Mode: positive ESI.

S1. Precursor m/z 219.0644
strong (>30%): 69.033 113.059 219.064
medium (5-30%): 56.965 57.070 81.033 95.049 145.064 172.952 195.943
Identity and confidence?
Composition C12H11O4+; not identified further. Elutes at 6.9 min.

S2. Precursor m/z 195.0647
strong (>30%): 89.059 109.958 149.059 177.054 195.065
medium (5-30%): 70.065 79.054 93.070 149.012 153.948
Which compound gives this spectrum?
Losses from the precursor: H2O to 177.054, CH2O2 to 149.059. Low-mass fragments fit 93.070 C7H9+, 89.059 C4H9O2+, 79.054 C6H7+. Elutes at 7.1 min.

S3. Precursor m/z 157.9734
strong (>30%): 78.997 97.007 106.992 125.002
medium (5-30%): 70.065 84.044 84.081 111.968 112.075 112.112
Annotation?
Losses from the precursor: CH2O2 to 111.968. Elutes at 7.5 min.

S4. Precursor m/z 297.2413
strong (>30%): 57.070 [C4H9+] 69.070 [C5H9+] 81.070 [C6H9+] 95.085 [C7H11+] 206.976 224.986 279.231 [C18H31O2+ (loss of H2O)]
medium (5-30%): 67.054 [C5H7+] 93.070 [C7H9+] 242.997
What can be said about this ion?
Composition C18H33O3+; not identified further. A better scan would help confirm this. Confidence 0.98. Elutes at 6.9 min.

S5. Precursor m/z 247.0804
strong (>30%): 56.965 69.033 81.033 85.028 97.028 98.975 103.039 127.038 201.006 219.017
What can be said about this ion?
Ranked ion formulas (unconfirmed): C10H15O7+ (score 0.83, explains 48%). The first would be C10H14O7 as [M+H]+. Under C10H15O7+: assigned ions: 127.038 C6H7O3+, 103.039 C4H7O3+, 97.028 C5H5O2+, 85.028 C4H5O2+, 81.033 C5H5O+, 69.033 C4H5O+. Losses from the precursor: C6H10O5 to 85.028. Elutes at 7.1 min.

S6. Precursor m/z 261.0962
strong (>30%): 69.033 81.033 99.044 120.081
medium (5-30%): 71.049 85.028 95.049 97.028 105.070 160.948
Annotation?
Losses from the precursor: C6H10O5 to 99.044, C6H12O6 to 81.033. Low-mass fragments fit 99.044 C5H7O2+, 97.028 C5H5O2+, 95.049 C6H7O+, 85.028 C4H5O2+, 81.033 C5H5O+, 71.049 C4H7O+, 69.033 C4H5O+. Elutes at 6.9 min.

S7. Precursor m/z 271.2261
strong (>30%): 57.070 [C4H9+] 67.054 [C5H7+] 69.070 [C5H9+] 81.033 [C5H5O+ (loss of C11H26O2)] 81.070 [C6H9+ (loss of C10H22O3)] 95.085 [C7H11+ (loss of C9H20O3)] 109.028 127.039 170.976 198.971
What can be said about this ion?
Composition C16H31O3+; not identified further. A better scan would help confirm this. Confidence 0.96. Elutes at 7.2 min.

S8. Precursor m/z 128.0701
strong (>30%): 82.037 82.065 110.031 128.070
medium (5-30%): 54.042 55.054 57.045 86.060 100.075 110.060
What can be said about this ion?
Composition C6H10NO2+; not identified further. Elutes at 6.9 min.

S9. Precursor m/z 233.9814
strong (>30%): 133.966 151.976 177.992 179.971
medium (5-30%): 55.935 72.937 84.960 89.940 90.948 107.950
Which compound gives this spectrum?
Likely inorganic or metal-containing ion. Confidence 0.80. Elutes at 7.1 min.

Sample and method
Organism: Mus musculus
Acquired on: Q Exactive
Run details: method: C8 reverse phase, positive ESI, Q Exactive Plus, ddMS2; material: stomach tissue
Data set: Mice GIMap Stomach Positive
